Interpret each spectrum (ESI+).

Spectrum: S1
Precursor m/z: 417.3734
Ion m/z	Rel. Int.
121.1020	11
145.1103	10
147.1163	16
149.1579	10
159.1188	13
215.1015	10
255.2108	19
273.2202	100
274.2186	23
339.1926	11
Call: Tentative composition C28H49O2+. Confidence 0.55. Eluted at 5.2 min.
Candidates for C28H48O2 [M+H]+, with the chance of each: CC(C(O)CCC(C)(C)C)C1CCC2C3CC=C4CC(O)CCC4(C)C3CCC12C: 0.14; (5alpha,22S,24R)-22-hydroxyergostan-3-one, CC(C)C(C)CC(O)C(C)C1CCC2C3CCC4CC(=O)CCC4(C)C3CCC12C: 0.09; not listed: 0.77
Fragment ions: 273.2202: C19H29O+ (loss of C9H20O); 147.1163: C11H15+; 121.1020: C9H13+

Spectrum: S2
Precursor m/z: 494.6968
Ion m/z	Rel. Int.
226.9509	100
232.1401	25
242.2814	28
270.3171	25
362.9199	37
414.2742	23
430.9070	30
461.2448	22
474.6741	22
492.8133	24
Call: Likely inorganic or metal-containing ion. This scan alone may not settle the call. Confidence 0.68. Eluted at 10.2 min.

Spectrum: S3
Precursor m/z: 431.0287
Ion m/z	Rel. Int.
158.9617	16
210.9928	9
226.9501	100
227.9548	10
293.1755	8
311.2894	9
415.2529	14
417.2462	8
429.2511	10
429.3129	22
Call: Likely inorganic or metal-containing ion. This scan alone may not settle the call. Confidence 0.78. Eluted at 10.5 min.

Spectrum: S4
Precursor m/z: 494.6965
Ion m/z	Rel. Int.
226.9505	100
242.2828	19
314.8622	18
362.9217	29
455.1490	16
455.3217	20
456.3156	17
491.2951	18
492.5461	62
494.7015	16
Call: Likely inorganic or metal-containing ion. This scan alone may not settle the call. Confidence 0.71. Eluted at 10.8 min.

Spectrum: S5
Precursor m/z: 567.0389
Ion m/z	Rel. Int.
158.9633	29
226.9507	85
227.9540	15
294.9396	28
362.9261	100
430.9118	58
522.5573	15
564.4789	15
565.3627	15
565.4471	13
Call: Likely inorganic or metal-containing ion. This scan alone may not settle the call. Confidence 0.72. Eluted at 11.3 min.

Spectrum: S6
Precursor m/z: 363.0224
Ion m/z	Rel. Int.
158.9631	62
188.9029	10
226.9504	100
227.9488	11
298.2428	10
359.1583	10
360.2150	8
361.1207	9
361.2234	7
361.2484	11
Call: Likely inorganic or metal-containing ion. Confidence 0.80. Eluted at 11.5 min.

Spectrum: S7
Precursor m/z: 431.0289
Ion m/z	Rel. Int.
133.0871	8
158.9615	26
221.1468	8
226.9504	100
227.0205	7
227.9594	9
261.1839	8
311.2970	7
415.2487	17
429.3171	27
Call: Likely inorganic or metal-containing ion. This scan alone may not settle the call. Confidence 0.78. Eluted at 11.5 min.

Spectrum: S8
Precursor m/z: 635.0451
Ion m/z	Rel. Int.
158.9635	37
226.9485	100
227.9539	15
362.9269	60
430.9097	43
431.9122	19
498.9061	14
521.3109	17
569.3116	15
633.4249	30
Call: Likely inorganic or metal-containing ion. This scan alone may not settle the call. Confidence 0.74. Eluted at 11.7 min.

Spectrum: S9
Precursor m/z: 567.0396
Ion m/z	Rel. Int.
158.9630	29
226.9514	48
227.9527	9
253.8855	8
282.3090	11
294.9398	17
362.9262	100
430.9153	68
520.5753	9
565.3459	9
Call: Likely inorganic or metal-containing ion. This scan alone may not settle the call. Confidence 0.73. Eluted at 11.8 min.

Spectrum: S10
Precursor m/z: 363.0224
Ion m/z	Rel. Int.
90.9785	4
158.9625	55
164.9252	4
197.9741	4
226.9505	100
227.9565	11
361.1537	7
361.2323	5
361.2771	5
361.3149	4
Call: Likely inorganic or metal-containing ion. Confidence 0.80. Eluted at 12.0 min.

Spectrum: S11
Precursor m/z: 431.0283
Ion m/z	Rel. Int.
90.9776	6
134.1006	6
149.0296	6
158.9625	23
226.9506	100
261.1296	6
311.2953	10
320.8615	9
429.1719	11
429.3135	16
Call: Likely inorganic or metal-containing ion. Confidence 0.80. Eluted at 12.1 min.

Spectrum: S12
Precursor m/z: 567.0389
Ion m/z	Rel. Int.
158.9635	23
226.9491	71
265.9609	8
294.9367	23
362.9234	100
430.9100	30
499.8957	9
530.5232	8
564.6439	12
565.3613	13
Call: Likely inorganic or metal-containing ion. This scan alone may not settle the call. Confidence 0.72. Eluted at 12.3 min.

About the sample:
Organism or sample type: Cyanobacteria
Instrument: maXis
Preparation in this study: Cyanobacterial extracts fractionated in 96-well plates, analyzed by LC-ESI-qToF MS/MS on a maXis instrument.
Method: LC-ESI-qToF MS/MS, maXis
Data set: Cyanobacteria
